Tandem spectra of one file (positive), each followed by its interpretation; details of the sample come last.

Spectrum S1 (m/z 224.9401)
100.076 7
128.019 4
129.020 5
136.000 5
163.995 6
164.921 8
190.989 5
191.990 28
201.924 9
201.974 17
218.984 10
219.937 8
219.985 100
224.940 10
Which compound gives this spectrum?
Reads as inorganic or metal-containing ion. A better scan would help confirm this. Estimated probability 0.78. RT = 0.2 min

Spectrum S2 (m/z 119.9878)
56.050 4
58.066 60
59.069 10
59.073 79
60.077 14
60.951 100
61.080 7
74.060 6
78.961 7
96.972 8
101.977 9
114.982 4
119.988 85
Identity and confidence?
Unassigned. RT = 0.3 min

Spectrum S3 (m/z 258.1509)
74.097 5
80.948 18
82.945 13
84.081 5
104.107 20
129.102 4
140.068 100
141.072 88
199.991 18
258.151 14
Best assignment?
Fragments with one fitting formula: 104.107 C5H14NO+, 74.097 C4H12N+. Possible markers: 104.107 (choline). RT = 0.3 min

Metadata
Source given for the study: environmental samples
MS platform: Q Exactive
Sample: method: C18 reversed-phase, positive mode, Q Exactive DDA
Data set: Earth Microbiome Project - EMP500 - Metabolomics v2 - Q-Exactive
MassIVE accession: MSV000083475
